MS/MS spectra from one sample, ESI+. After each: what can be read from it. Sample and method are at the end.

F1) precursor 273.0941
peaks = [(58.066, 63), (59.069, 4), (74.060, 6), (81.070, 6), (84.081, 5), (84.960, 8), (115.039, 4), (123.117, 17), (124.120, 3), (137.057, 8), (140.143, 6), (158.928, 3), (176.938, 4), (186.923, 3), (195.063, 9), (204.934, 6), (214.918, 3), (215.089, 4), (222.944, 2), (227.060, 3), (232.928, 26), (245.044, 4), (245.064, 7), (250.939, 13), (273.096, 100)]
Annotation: Ion formula probably C10H18NaO7+. This ion alone may not settle the call. Retention time: 138 s.

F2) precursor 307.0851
peaks = [(65.039, 4, "C5H5+"), (73.029, 6, "C3H5O2+"), (87.044, 5, "C4H7O2+"), (93.034, 5, "C6H5O+"), (95.060, 2, "C5H7N2+"), (108.044, 3, "C6H6NO+ loss of C7H9N3O2S"), (120.044, 7, "C7H6NO+ loss of C6H9N3O2S"), (122.071, 3, "C6H8N3+ loss of C7H7NO3S"), (123.079, 12, "C6H9N3+•"), (124.087, 34, "C6H10N3+ loss of C7H5NO3S"), (136.039, 10, "C7H6NO2+ loss of C6H9N3OS"), (138.055, 4, "C7H8NO2+ loss of C6H7N3OS"), (148.051, 10, "C7H6N3O+ loss of C6H9NO2S"), (184.006, 24, "C7H6NO3S+ loss of C6H9N3"), (186.033, 1), (204.044, 40, "C6H10N3O3S+ loss of C7H5N"), (205.047, 1), (213.113, 1), (241.108, 15, "C13H13N4O+ loss of H2O2S"), (307.085, 100, "precursor")]
Annotation: Likely Cc1cc(C)nc(NS(=O)(=O)c2ccc(NC=O)cc2)n1 (C13H14N4O3S, [M+H]+). Confidence 0.73. Retention time: 140 s.
Candidates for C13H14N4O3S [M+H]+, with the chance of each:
Cc1cc(C)nc(NS(=O)(=O)c2ccc(NC=O)cc2)n1 73%
other 27%

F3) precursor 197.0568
peaks = [(56.965, 6), (71.050, 3), (72.081, 3), (84.960, 5), (103.039, 4), (117.038, 5), (120.025, 4), (126.044, 15), (133.018, 5), (133.033, 10), (136.076, 3), (139.052, 27), (146.041, 44), (155.047, 5, "C9H8NaO+ loss of C2H2O"), (156.974, 6), (159.049, 9), (168.054, 100, "C10H9NaO+•"), (174.985, 69), (175.044, 13), (177.043, 5), (179.990, 3), (197.057, 25, "precursor")]
Annotation: Ion formula probably C11H10NaO2+. This ion alone may not settle the call. Confidence 0.80. Retention time: 131 s.

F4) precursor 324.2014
peaks = [(59.050, 5, "C3H7O+"), (81.070, 2), (84.960, 5), (87.044, 27, "C4H7O2+"), (89.060, 32, "C4H9O2+"), (103.039, 76, "C4H7O3+"), (103.075, 3), (104.042, 6), (131.070, 7, "C6H11O3+ loss of C8H19NO4"), (133.086, 16), (147.065, 8, "C6H11O4+ loss of C8H19NO3"), (175.096, 3, "C8H15O4+ loss of C6H15NO3"), (177.112, 3), (183.078, 7), (232.928, 3), (273.028, 3), (279.144, 9, "C12H23O7+ loss of C2H7N"), (291.039, 3), (324.201, 100, "precursor")]
Annotation: [M+CH3CN+H]+ of C12H26O7; best candidate, uncertain: Hexaethylene glycol, OCCOCCOCCOCCOCCOCCO. This ion alone may not settle the call. Confidence 0.52. Retention time: 131 s.

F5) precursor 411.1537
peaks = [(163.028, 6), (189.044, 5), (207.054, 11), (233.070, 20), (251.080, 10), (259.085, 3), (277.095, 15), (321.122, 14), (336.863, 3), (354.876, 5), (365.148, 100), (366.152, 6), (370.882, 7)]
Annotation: Losses from the precursor: CH2O2 to 365.148. Candidate ion formulas, none certain: C14H27N4O8S+ (score 0.22, explains 72%). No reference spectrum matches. Retention time: 125 s.

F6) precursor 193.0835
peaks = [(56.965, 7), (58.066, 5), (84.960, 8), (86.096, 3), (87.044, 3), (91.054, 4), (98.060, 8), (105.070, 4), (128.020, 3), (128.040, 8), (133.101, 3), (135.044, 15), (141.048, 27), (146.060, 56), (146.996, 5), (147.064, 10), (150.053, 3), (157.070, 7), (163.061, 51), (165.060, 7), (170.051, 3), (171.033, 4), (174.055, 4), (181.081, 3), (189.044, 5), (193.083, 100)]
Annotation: Ion formula C9H14NaO3+; adduct and structure open. This ion alone may not settle the call. Retention time: 135 s.

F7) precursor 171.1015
peaks = [(55.055, 17, "C4H7+ loss of C5H8O3"), (56.965, 7), (69.070, 21, "C5H9+ loss of C4H6O3"), (72.045, 7), (83.086, 31, "C6H11+ loss of C3H4O3"), (84.960, 27), (88.953, 65), (89.071, 10), (93.070, 30, "C7H9+ loss of C2H6O3"), (97.065, 3), (102.970, 6), (106.963, 16), (107.086, 32, "C8H11+ loss of CH2O2 + H2O"), (111.080, 100, "C7H11O+ loss of C2H4O2"), (112.076, 4), (112.084, 5), (124.974, 7), (125.096, 75, "C8H13O+ loss of CH2O2"), (126.100, 5), (130.966, 7), (147.990, 3), (148.977, 15), (149.012, 3), (153.091, 18, "C9H13O2+ loss of H2O"), (154.123, 3)]
Annotation: Likely formula C9H14O3 ([M+H]+, ion C9H15O3+). Confidence 0.79. Retention time: 135 s.

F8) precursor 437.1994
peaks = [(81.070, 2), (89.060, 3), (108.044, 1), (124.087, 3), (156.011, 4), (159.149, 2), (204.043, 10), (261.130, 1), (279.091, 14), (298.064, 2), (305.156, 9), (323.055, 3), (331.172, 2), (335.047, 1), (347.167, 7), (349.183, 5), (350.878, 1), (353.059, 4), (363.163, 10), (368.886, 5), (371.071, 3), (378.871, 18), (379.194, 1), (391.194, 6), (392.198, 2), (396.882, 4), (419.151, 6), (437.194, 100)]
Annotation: Losses from the precursor: CH2O2 to 391.194, C5H8O4 to 305.156. Fragments with one fitting formula: 89.060 C4H9O2+, 81.070 C6H9+. Possible markers: 89.060 (polyethylene glycol unit). Formula: undetermined. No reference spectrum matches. Retention time: 139 s.

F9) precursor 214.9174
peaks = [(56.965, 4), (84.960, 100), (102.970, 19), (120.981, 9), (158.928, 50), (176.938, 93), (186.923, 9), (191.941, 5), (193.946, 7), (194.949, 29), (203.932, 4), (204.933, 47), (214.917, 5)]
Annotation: Likely inorganic or metal-containing ion. Confidence 0.80. Retention time: 128 s.

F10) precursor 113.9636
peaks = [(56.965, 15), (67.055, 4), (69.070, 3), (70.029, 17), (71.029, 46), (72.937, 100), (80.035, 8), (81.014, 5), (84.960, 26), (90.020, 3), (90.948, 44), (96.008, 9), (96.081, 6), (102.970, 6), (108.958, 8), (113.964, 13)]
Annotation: Probably not a sample metabolite as such: iron adduct ion, FeC2H4NO+. Confidence 0.97. Retention time: 124 s.

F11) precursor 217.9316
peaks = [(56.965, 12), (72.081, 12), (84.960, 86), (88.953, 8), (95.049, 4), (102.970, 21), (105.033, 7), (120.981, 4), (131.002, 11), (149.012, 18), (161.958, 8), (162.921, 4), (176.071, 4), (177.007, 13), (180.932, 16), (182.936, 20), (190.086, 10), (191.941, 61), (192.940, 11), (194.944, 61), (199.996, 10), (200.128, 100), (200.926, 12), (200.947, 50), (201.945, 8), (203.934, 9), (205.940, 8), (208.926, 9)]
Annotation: Likely inorganic or metal-containing ion. Confidence 0.80. Retention time: 123 s.

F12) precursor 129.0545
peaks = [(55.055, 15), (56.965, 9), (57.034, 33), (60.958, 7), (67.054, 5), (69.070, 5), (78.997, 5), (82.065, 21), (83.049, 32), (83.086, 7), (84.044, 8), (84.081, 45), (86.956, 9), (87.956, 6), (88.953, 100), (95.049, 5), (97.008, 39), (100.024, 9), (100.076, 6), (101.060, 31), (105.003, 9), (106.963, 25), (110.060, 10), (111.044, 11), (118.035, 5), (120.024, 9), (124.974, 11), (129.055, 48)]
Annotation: Losses from the precursor: H2O to 111.044, CO to 101.060, CH2O2 to 83.049, C2H2O3 to 55.055. Fragments with one fitting formula: 84.044 C4H6NO+, 83.049 C5H7O+, 57.034 C3H5O+, 55.055 C4H7+. Formula: undetermined. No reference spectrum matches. Retention time: 139 s.

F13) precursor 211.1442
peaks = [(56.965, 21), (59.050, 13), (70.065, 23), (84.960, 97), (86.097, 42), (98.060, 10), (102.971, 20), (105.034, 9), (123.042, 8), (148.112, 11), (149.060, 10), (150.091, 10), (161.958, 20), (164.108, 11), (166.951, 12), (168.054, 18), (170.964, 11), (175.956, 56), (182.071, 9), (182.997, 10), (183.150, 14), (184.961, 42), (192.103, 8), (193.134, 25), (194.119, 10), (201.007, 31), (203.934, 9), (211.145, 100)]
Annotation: Ion formula C11H19N2O2+; adduct and structure open. This scan alone may not settle the call. Much of the strong signal is not assigned to this ion. Retention time: 123 s.

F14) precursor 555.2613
peaks = [(87.044, 3, "C4H7O2+"), (89.060, 6, "C4H9O2+"), (133.086, 3), (393.209, 39, "C16H34NaO9+ loss of C6H10O5"), (394.212, 2), (555.262, 100, "precursor")]
Annotation: Likely formula C22H44O14 ([M+Na]+, ion C22H44NaO14+). Confidence 0.77. Retention time: 137 s.
Candidates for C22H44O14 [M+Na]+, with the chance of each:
OCCOCCOCCOCCOCCOCCOCCOCCOC1OC(CO)C(O)C(O)C1O (in silico) 18%
other 82%

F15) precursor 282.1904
peaks = [(87.044, 5, "C4H7O2+ loss of C8H21NO4"), (89.060, 100, "C4H9O2+ loss of C8H19NO4"), (133.086, 38), (177.112, 22, "C8H17O4+ loss of C4H11NO2"), (282.191, 27, "precursor")]
Annotation: Likely 18-Crown-6, C1COCCOCCOCCOCCOCCO1 (C12H24O6, [M+NH4]+). Likely class: Organooxygen compounds. Confidence 0.79. Retention time: 130 s.
Candidates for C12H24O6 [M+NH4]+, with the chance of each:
18-Crown-6, C1COCCOCCOCCOCCOCCO1 79%
other 21%

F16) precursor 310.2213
peaks = [(57.070, 1), (73.029, 3, "C3H5O2+"), (81.070, 1), (84.960, 1), (87.044, 7, "C4H7O2+"), (89.060, 43, "C4H9O2+"), (97.101, 1), (99.044, 13, "C5H7O2+"), (103.039, 11, "C4H7O3+"), (117.054, 3, "C5H9O3+ loss of C9H23NO3"), (133.086, 17), (177.113, 6, "C8H17O4+ loss of C6H15NO2"), (232.928, 1), (258.937, 4), (268.921, 6), (283.175, 3), (286.932, 25), (293.123, 1), (310.222, 100, "precursor")]
Annotation: Ion formula probably C14H32NO6+. This scan alone may not settle the call. Confidence 0.63. Retention time: 132 s.

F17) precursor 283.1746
peaks = [(57.070, 5, "C4H9+"), (59.050, 11, "C3H7O+"), (69.070, 4, "C5H9+"), (71.086, 4), (81.070, 5, "C6H9+"), (83.086, 4, "C6H11+"), (87.044, 7, "C4H7O2+ loss of C8H20O5"), (89.060, 100, "C4H9O2+ loss of C8H18O5"), (95.085, 4), (97.101, 3), (103.039, 4, "C4H7O3+ loss of C8H20O4"), (103.075, 6, "C5H11O2+ loss of C7H16O5"), (117.055, 42, "C5H9O3+ loss of C7H18O4"), (121.101, 3), (133.086, 47), (135.117, 3), (149.132, 3), (177.112, 7, "C8H17O4+ loss of C4H10O3"), (232.928, 5), (239.149, 3), (267.143, 9, "C11H23O7+ loss of CH4"), (283.177, 5, "precursor")]
Annotation: [M+H]+ of C12H26O7; probably Hexaethylene glycol, OCCOCCOCCOCCOCCOCCO or a near isomer. Confidence 0.76. Retention time: 126 s.
Candidates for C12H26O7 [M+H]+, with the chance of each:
Hexaethylene glycol, OCCOCCOCCOCCOCCOCCO 49%
other 51%

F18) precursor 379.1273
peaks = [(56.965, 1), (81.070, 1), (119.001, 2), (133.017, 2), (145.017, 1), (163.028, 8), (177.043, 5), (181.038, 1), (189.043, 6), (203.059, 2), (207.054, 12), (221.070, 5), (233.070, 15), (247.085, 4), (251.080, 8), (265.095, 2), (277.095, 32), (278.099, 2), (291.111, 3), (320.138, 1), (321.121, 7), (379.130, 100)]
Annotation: Likely metal adduct ion. Confidence 0.53. Retention time: 134 s.

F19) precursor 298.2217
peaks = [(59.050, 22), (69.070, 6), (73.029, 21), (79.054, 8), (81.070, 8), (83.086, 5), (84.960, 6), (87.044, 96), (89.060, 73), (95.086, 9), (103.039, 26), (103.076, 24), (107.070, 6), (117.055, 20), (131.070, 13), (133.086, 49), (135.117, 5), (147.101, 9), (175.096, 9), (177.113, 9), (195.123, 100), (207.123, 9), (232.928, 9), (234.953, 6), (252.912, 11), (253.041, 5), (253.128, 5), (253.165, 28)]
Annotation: Losses from the precursor: C2H7N to 253.165. Fragments with one fitting formula: 135.117 C10H15+, 107.070 C4H11O3+, 95.086 C7H11+, 89.060 C4H9O2+, 87.044 C4H7O2+, 83.086 C6H11+, 81.070 C6H9+, 79.054 C6H7+, 73.029 C3H5O2+, 69.070 C5H9+, 59.050 C3H7O+. Possible markers: 89.060 (polyethylene glycol unit). Formula: undetermined. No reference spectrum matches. Retention time: 123 s.

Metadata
Species: Homo sapiens
MS platform: Q Exactive
Study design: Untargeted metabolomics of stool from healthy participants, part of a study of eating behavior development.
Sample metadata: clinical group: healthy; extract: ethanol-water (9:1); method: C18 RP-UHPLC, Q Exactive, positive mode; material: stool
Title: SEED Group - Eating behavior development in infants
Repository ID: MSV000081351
